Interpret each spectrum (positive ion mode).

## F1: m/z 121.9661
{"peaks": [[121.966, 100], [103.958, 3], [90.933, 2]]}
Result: Likely inorganic or metal-containing ion. A better scan would help confirm this. RT 788 s.

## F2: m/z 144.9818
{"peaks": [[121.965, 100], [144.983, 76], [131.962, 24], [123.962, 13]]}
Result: Likely inorganic or metal-containing ion. RT 548 s.

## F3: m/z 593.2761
{"peaks": [[593.276, 100, "precursor"], [533.258, 11], [460.225, 5], [431.185, 5], [534.260, 3], [461.227, 3, "C29H33O5+"], [505.227, 3], [447.218, 3, "C29H27N4O+"], [445.203, 2], [434.254, 2], [419.220, 2], [459.216, 2], [462.253, 2, "C31H32N3O+"], [432.197, 2, "C30H26NO2+"]]}
Result: Tentative composition C35H37N4O5+. RT 601 s.
Possible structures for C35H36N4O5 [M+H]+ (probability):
C=CC=C1c2cc3[nH]c(cc4nc(cc5[nH]c(cc(n2)C1(C)O)c(C=C)c5C)C(C)=C4CCC(=O)O)c(CCC(=O)O)c3C: 14%
something else: 86%

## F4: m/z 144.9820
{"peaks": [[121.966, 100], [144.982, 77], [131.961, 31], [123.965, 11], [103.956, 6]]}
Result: Likely inorganic or metal-containing ion. RT 575 s.

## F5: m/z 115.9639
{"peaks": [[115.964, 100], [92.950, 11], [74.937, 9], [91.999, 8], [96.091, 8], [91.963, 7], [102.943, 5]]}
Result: Likely inorganic or metal-containing ion. RT 751 s.

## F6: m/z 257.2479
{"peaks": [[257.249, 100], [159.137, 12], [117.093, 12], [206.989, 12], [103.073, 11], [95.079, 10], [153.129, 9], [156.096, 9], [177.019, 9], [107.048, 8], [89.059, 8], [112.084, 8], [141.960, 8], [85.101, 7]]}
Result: Tentative composition C16H33O2+. RT 610 s.

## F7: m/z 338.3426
{"peaks": [[338.343, 100, "precursor"], [321.314, 13, "C22H41O+ (NH3 lost)"], [303.308, 4], [156.139, 4, "C9H18NO+"], [128.109, 4], [123.116, 3, "C9H15+"], [111.080, 3, "C7H11O+"], [142.123, 3, "C8H16NO+"], [83.086, 3, "C6H11+"], [227.221, 3], [268.262, 3, "C17H34NO+ (C5H10 lost)"], [95.087, 3, "C7H11+"], [111.117, 2, "C8H15+"], [226.215, 2, "C14H28NO+"]]}
Result: A weak lead: FA 22:1 amide, C22H43NO, [M+H]+. RT 685 s.

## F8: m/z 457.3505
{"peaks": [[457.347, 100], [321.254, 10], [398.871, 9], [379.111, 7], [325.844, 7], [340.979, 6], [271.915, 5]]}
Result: Composition C24H50NaO6+; not identified further. Another ion of the same compound would help confirm this. RT 580 s.

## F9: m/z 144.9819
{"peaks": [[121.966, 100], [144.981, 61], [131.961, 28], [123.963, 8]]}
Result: Likely inorganic or metal-containing ion. RT 628 s.

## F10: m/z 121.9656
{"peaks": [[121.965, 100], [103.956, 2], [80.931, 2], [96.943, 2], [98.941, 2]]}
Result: Likely inorganic or metal-containing ion. A better scan would help confirm this. RT 660 s.

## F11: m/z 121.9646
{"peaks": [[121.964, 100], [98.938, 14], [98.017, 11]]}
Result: Likely inorganic or metal-containing ion. A better scan would help confirm this. RT 534 s.

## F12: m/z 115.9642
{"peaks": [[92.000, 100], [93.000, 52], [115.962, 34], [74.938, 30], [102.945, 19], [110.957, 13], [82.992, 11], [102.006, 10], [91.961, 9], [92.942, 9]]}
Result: Likely inorganic or metal-containing ion. A better scan would help confirm this. RT 640 s.

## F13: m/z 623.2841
{"peaks": [[623.287, 100, "precursor"], [605.275, 56, "C36H37N4O5+ (H2O lost)"], [476.232, 31, "C31H30N3O2+"], [550.257, 24, "C35H36NO5+ (CH3N3O lost)"], [559.235, 23, "C34H31N4O4+ (C2H8O2 lost)"], [531.247, 22, "C31H35N2O6+ (C5H4N2 lost)"], [406.210, 16, "C24H28N3O3+"], [521.253, 16, "C32H33N4O3+"], [477.206, 15], [230.839, 14], [532.238, 14], [286.009, 14], [439.135, 14], [302.153, 13, "C21H20NO+"]]}
Result: Tentative composition C36H39N4O6+. A better scan would help confirm this. RT 606 s.

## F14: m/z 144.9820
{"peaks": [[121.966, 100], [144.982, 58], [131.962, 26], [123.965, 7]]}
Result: Likely inorganic or metal-containing ion. RT 739 s.

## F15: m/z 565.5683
{"peaks": [[282.279, 100, "C18H36NO+"], [310.311, 79, "C20H40NO+"], [565.566, 66, "precursor"], [299.306, 25, "C18H39N2O+"], [309.324, 22, "C20H41N2+"], [327.337, 16, "C20H43N2O+"], [311.318, 12], [283.282, 11], [281.296, 9, "C18H37N2+"], [328.337, 5], [312.314, 5], [81.071, 4, "C6H9+"]]}
Result: Likely N-[2-(hexadecanoylamino)ethyl]octadecanamide, CCCCCCCCCCCCCCCCCC(=O)NCCNC(=O)CCCCCCCCCCCCCCC or a close isomer (C36H72N2O2, [M+H]+). Likely class: Fatty Acyls. RT 789 s.
Possible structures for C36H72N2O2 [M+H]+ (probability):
N-[2-(hexadecanoylamino)ethyl]octadecanamide, CCCCCCCCCCCCCCCCCC(=O)NCCNC(=O)CCCCCCCCCCCCCCC: 73%
something else: 27%

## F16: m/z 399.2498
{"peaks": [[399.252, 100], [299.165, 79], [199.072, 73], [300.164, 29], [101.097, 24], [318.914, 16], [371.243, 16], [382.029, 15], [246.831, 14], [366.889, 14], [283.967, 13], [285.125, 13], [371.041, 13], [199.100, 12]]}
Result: Tentative composition C18H40O7P+. Much of the strong signal is not assigned to this ion. RT 461 s.

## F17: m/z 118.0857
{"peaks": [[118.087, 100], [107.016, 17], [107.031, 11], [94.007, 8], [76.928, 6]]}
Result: Tentative composition C5H12NO2+. RT 478 s.

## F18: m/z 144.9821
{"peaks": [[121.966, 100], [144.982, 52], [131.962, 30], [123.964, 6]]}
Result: Likely inorganic or metal-containing ion. RT 702 s.

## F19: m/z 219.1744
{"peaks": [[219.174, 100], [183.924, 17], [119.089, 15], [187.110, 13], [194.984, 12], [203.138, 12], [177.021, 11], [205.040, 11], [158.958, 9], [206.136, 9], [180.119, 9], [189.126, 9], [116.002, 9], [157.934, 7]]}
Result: Tentative composition C15H23O+. A better scan would help confirm this. RT 457 s.

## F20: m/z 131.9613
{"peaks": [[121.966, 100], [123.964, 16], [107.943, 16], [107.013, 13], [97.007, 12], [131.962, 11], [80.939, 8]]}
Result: Likely inorganic or metal-containing ion. A better scan would help confirm this. RT 625 s.

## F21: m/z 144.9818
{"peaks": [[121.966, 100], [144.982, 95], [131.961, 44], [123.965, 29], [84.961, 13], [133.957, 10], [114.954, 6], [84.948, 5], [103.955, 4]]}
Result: Likely inorganic or metal-containing ion. RT 477 s.

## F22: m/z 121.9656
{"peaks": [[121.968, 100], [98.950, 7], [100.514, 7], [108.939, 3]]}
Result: Likely inorganic or metal-containing ion. A better scan would help confirm this. RT 566 s.

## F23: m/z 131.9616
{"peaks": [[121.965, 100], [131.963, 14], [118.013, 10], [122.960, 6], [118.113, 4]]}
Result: Likely inorganic or metal-containing ion. A better scan would help confirm this. RT 721 s.

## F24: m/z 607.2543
{"peaks": [[607.255, 100, "precursor"], [547.233, 11, "C33H31N4O4+ (C2H4O2 lost)"], [447.224, 6], [475.207, 5], [431.183, 4], [520.248, 4, "C34H34NO4+ (CHN3O2 lost)"], [491.205, 4, "C30H27N4O3+"], [579.248, 4], [460.204, 4, "C30H26N3O2+"], [446.207, 3], [548.242, 3], [579.279, 3], [432.188, 3, "C25H26N3O4+"], [519.225, 3]]}
Result: Tentative composition C35H35N4O6+. A better scan would help confirm this. RT 539 s.

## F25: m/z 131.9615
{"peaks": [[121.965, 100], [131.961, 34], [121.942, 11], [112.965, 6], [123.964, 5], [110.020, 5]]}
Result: Likely inorganic or metal-containing ion. RT 578 s.

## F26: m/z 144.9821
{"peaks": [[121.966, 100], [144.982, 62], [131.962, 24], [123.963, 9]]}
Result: Likely inorganic or metal-containing ion. RT 677 s.

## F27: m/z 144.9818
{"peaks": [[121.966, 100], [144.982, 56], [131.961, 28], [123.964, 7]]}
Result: Likely inorganic or metal-containing ion. RT 771 s.

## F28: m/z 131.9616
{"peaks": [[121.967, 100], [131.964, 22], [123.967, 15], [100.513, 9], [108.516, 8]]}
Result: Likely inorganic or metal-containing ion. A better scan would help confirm this. RT 787 s.

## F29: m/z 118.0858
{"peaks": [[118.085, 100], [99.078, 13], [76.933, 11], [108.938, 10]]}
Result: Tentative composition C5H12NO2+. RT 572 s.

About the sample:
Organism: Citrus medica
Acquired on: maXis 4G
Material: leaf
Strain: Citron
Extract: ethanol
Dataset: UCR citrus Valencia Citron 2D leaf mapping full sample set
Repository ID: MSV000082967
